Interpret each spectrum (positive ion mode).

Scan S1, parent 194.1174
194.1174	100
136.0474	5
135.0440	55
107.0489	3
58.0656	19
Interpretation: Tentatively (4-carboxyphenyl)methyl-trimethylazanium, C[N+](C)(C)Cc1ccc(C(=O)O)cc1 or a related isomer (C11H16NO2, [M]+). (p = 0.52). It comes off at 213 s.
Structure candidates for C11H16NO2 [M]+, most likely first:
- (4-carboxyphenyl)methyl-trimethylazanium, C[N+](C)(C)Cc1ccc(C(=O)O)cc1 (0.40)
- (3-carboxyphenyl)methyl-trimethylazanium, C[N+](C)(C)Cc1cccc(C(=O)O)c1 (0.06)
- other (0.54)
Peaks:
- m/z 58.0656 C3H8N+
- m/z 107.0489 C7H7O+ (C4H9NO lost)
- m/z 135.0440 C8H7O2+ (C3H9N lost)
- m/z 194.1174 precursor

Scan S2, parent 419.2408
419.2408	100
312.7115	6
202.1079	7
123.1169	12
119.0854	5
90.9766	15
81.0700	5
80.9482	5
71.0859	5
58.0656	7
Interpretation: Ion formula probably C22H36NaO6+. A better scan would help confirm this. It comes off at 209 s.

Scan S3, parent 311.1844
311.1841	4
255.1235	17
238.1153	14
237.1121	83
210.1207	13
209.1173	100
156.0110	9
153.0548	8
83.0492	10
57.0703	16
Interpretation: Ion C17H27O5+, likely [M+H]+ of C17H26O5; structure open. (p = 0.79). It comes off at 206 s.
Peaks:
- m/z 57.0703 C4H9+
- m/z 83.0492 C5H7O+
- m/z 153.0548 C8H9O3+
- m/z 209.1173 C12H17O3+
- m/z 237.1121 C13H17O4+ (C4H10O lost)
- m/z 255.1235 C13H19O5+ (C4H8 lost)
- m/z 311.1841 precursor

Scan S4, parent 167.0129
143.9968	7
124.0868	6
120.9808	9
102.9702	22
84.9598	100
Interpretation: Reads as inorganic or metal-containing ion. (p = 0.80). It comes off at 216 s.

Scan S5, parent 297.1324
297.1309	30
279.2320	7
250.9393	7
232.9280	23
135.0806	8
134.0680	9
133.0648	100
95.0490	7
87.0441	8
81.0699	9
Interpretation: Ion C15H21O6+, likely [M+H]+ of C15H20O6; structure open. (p = 0.79). It comes off at 202 s.
Peaks:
- m/z 81.0699 C6H9+
- m/z 87.0441 C4H7O2+
- m/z 95.0490 C6H7O+
- m/z 133.0648 C9H9O+
- m/z 135.0806 C9H11O+
- m/z 297.1309 precursor

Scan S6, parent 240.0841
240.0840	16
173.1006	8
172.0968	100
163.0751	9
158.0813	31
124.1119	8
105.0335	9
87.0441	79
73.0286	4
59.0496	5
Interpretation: Ion C9H15NNaO5+, likely [M+Na]+ of C9H15NO5; structure open. Another ion of the same compound would help confirm this. (p = 0.71). It comes off at 197 s.
Peaks:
- m/z 59.0496 C3H7O+
- m/z 73.0286 C3H5O2+
- m/z 87.0441 C4H7O2+
- m/z 105.0335 C7H5O+
- m/z 158.0813 C7H12NO3+ (C2H3NaO2 lost)
- m/z 172.0968 C8H14NO3+ (CHNaO2 lost)
- m/z 240.0840 precursor

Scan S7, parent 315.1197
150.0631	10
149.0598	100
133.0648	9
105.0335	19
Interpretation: [M+H]+ of C18H18O5; best candidate, uncertain: Diethylene glycol dibenzoate, O=C(OCCOCCOC(=O)c1ccccc1)c1ccccc1. A better scan would help confirm this. (p = 0.53). It comes off at 207 s.
Structure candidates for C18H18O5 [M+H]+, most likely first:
- Diethylene glycol dibenzoate, O=C(OCCOCCOC(=O)c1ccccc1)c1ccccc1 (0.53)
- other (0.47)
Peaks:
- m/z 105.0335 C7H5O+
- m/z 133.0648 C9H9O+
- m/z 149.0598 C9H9O2+

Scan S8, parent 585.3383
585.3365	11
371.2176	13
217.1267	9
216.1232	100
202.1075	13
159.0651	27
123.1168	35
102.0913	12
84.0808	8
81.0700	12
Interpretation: Ion formula probably C29H49N2O10+. (p = 0.58). It comes off at 194 s.
Peaks:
- m/z 81.0700 C6H9+
- m/z 84.0808 C5H10N+
- m/z 102.0913 C5H12NO+
- m/z 123.1168 C9H15+
- m/z 159.0651 C7H11O4+
- m/z 202.1075 C9H16NO4+
- m/z 216.1232 C10H18NO4+
- m/z 371.2176 C18H31N2O6+
- m/z 585.3365 precursor

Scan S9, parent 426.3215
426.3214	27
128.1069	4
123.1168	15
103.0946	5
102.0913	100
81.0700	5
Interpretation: Ion C24H44NO5+, likely [M+H]+ of C24H43NO5; structure open. (p = 0.77). It comes off at 195 s.
Peaks:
- m/z 81.0700 C6H9+
- m/z 102.0913 C5H12NO+
- m/z 123.1168 C9H15+
- m/z 128.1069 C7H14NO+
- m/z 426.3214 precursor

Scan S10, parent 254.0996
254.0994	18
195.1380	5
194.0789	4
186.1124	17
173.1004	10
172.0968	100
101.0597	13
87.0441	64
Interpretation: [M+Na]+ of C10H17NO5; best candidate, uncertain: 2-[acetyl(2-acetyloxyethyl)amino]ethyl acetate, CC(=O)OCCN(CCOC(C)=O)C(C)=O. Likely class: Carboxylic acids and derivatives. (p = 0.64). It comes off at 208 s.
Structure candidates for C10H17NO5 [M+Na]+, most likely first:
- 2-[acetyl(2-acetyloxyethyl)amino]ethyl acetate, CC(=O)OCCN(CCOC(C)=O)C(C)=O (0.64)
- other (0.36)
Peaks:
- m/z 87.0441 C4H7O2+
- m/z 101.0597 C5H9O2+
- m/z 172.0968 C8H14NO3+ (C2H3NaO2 lost)
- m/z 186.1124 C9H16NO3+ (CHNaO2 lost)
- m/z 194.0789 C8H13NNaO3+ (C2H4O2 lost)
- m/z 254.0994 precursor

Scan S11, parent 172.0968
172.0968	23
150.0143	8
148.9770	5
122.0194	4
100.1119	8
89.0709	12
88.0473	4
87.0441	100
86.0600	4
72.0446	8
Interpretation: Ion formula probably C8H14NO3+. (p = 0.72). It comes off at 195 s.
Peaks:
- m/z 72.0446 C3H6NO+
- m/z 86.0600 C4H8NO+ (C4H6O2 lost)
- m/z 87.0441 C4H7O2+ (C4H7NO lost)
- m/z 100.1119 C6H14N+ (C2O3 lost)
- m/z 172.0968 precursor

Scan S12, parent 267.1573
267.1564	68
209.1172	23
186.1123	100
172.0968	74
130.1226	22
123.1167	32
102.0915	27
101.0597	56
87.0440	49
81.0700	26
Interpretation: Ion formula probably C15H23O4+. A better scan would help confirm this. It comes off at 212 s.

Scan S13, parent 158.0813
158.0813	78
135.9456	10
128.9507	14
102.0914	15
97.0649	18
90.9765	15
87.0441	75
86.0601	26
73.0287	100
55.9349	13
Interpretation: Ion formula probably C7H12NO3+. (p = 0.81). It comes off at 214 s.
Peaks:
- m/z 73.0287 C3H5O2+ (C4H7NO lost)
- m/z 86.0601 C4H8NO+ (C3H4O2 lost)
- m/z 87.0441 C4H7O2+ (C3H5NO lost)
- m/z 97.0649 C6H9O+ (CH3NO2 lost)
- m/z 102.0914 C5H12NO+ (C2O2 lost)
- m/z 158.0813 precursor

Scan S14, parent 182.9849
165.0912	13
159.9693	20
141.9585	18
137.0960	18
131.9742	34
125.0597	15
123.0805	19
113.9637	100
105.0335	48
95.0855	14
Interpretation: Likely iron adduct ion: FeC5H7N2O2+. A better scan would help confirm this. (p = 0.92). It comes off at 202 s.

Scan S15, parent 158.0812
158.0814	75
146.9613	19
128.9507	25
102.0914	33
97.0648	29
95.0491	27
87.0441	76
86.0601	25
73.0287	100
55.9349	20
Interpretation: Ion formula probably C7H12NO3+. (p = 0.81). It comes off at 193 s.
Peaks:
- m/z 73.0287 C3H5O2+ (C4H7NO lost)
- m/z 86.0601 C4H8NO+ (C3H4O2 lost)
- m/z 87.0441 C4H7O2+ (C3H5NO lost)
- m/z 95.0491 C6H7O+ (CH5NO2 lost)
- m/z 97.0648 C6H9O+ (CH3NO2 lost)
- m/z 102.0914 C5H12NO+ (C2O2 lost)
- m/z 158.0814 precursor

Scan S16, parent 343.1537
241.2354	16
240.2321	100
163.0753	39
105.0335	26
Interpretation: The ion is C20H23O5+. A better scan would help confirm this. Much of the strong signal is not assigned to this ion. It comes off at 192 s.

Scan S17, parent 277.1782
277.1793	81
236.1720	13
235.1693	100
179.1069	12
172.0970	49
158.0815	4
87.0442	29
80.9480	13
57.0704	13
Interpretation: Ion C17H25O3+, likely [M+H]+ of C17H24O3; structure open. (p = 0.72). It comes off at 200 s.
Structure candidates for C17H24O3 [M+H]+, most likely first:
- (2,6-ditert-butyl-4-formylphenyl) acetate, CC(=O)Oc1c(C(C)(C)C)cc(C=O)cc1C(C)(C)C (0.19)
- other (0.81)
Peaks:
- m/z 57.0704 C4H9+
- m/z 87.0442 C4H7O2+
- m/z 179.1069 C11H15O2+ (C6H10O lost)
- m/z 235.1693 C15H23O2+ (C2H2O lost)
- m/z 277.1793 precursor

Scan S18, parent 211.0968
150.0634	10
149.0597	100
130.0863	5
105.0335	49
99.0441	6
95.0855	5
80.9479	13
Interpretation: Tentatively 2-(2-Hydroxyethoxy)ethyl benzoate, O=C(OCCOCCO)c1ccccc1 or a related isomer (C11H14O4, [M+H]+). Likely class: Benzene and substituted derivatives. (p = 0.52). It comes off at 204 s.
Structure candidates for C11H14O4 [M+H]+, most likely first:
- 2-(2-Hydroxyethoxy)ethyl benzoate, O=C(OCCOCCO)c1ccccc1 (0.43)
- other (0.57)
Peaks:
- m/z 95.0855 C7H11+
- m/z 99.0441 C5H7O2+
- m/z 105.0335 C7H5O+
- m/z 149.0597 C9H9O2+ (C2H6O2 lost)

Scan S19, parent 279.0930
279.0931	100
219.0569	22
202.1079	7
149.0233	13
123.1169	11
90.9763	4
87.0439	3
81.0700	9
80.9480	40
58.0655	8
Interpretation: Ion formula probably C18H16OP+. It comes off at 202 s.

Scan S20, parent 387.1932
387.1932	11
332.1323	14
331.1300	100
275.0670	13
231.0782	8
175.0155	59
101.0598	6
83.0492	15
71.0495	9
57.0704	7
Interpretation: Ion formula probably C21H27N2O5+. (p = 0.75). It comes off at 214 s.
Peaks:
- m/z 57.0704 C4H9+
- m/z 71.0495 C4H7O+
- m/z 83.0492 C5H7O+
- m/z 101.0598 C5H9O2+
- m/z 231.0782 C12H11N2O3+
- m/z 275.0670 C13H11N2O5+
- m/z 331.1300 C17H19N2O5+ (C4H8 lost)
- m/z 387.1932 precursor

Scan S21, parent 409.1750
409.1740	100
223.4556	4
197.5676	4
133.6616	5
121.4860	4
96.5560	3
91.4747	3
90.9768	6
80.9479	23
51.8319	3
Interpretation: Ion formula probably C21H26N2NaO5+. Another ion of the same compound would help confirm this. It comes off at 215 s.

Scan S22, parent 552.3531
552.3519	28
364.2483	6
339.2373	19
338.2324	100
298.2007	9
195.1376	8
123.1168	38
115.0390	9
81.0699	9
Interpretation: Ranked ion formulas (unconfirmed): C30H50NO8+ (score 0.18, explains 82%). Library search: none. It comes off at 198 s.

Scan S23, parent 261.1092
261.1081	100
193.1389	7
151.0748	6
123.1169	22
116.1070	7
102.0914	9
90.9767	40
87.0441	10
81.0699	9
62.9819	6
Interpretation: Ion formula probably C13H18NaO4+. A better scan would help confirm this. It comes off at 197 s.

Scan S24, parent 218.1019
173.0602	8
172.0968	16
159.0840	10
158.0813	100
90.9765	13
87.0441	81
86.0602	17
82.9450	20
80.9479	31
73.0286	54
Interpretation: Ion C9H16NO5+, likely [M+H]+ of C9H15NO5; structure open. (p = 0.82). It comes off at 192 s.
Peaks:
- m/z 73.0286 C3H5O2+
- m/z 86.0602 C4H8NO+
- m/z 87.0441 C4H7O2+
- m/z 158.0813 C7H12NO3+ (C2H4O2 lost)
- m/z 172.0968 C8H14NO3+ (CH2O2 lost)

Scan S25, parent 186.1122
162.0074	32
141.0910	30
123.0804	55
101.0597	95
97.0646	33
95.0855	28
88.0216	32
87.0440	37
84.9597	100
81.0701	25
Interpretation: Ion formula probably C9H16NO3+. A better scan would help confirm this. (p = 0.75). It comes off at 197 s.
Peaks:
- m/z 81.0701 C6H9+
- m/z 87.0440 C4H7O2+ (C5H9NO lost)
- m/z 95.0855 C7H11+ (C2H5NO3 lost)
- m/z 97.0646 C6H9O+ (C3H7NO2 lost)
- m/z 101.0597 C5H9O2+ (C4H7NO lost)
- m/z 123.0804 C8H11O+ (CH5NO2 lost)
- m/z 141.0910 C8H13O2+ (CH3NO lost)

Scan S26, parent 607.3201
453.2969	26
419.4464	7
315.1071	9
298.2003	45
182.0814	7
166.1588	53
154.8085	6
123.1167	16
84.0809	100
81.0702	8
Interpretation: Small ions: 84.0809 C5H10N+, 81.0702 C6H9+. No confident formula. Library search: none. It comes off at 194 s.

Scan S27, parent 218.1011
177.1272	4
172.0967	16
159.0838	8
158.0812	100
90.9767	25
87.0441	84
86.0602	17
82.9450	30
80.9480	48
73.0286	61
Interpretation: Ion formula probably C9H16NO5+. A better scan would help confirm this. (p = 0.82). It comes off at 215 s.
Structure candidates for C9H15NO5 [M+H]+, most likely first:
- 2-[2-acetyloxyethyl(formyl)amino]ethyl acetate, CC(=O)OCCN(C=O)CCOC(C)=O (0.11)
- other (0.89)
Peaks:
- m/z 73.0286 C3H5O2+
- m/z 86.0602 C4H8NO+
- m/z 87.0441 C4H7O2+
- m/z 158.0812 C7H12NO3+ (C2H4O2 lost)
- m/z 172.0967 C8H14NO3+ (CH2O2 lost)

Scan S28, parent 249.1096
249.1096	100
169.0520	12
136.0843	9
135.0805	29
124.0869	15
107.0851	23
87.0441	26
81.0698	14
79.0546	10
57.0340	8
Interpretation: Ion formula probably C12H18NaO4+. A better scan would help confirm this. (p = 0.79). It comes off at 216 s.
Peaks:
- m/z 57.0340 C3H5O+
- m/z 79.0546 C6H7+
- m/z 81.0698 C6H9+
- m/z 87.0441 C4H7O2+
- m/z 107.0851 C8H11+
- m/z 135.0805 C9H11O+
- m/z 249.1096 precursor

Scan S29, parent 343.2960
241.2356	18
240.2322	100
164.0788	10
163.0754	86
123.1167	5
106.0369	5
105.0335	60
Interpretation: The ion is C19H39N2O3+. A better scan would help confirm this. (p = 0.98). It comes off at 194 s.
Peaks:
- m/z 105.0335 C7H5O+
- m/z 123.1167 C9H15+
- m/z 163.0754 C10H11O2+
- m/z 240.2322 C15H30NO+

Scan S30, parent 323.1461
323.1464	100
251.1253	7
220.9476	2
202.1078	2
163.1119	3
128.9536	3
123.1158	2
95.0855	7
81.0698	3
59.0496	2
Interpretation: Small ions: 59.0496 C3H7O+. No confident formula. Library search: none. It comes off at 209 s.

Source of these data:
Acquired on: Q Exactive
Run type: blank
Method: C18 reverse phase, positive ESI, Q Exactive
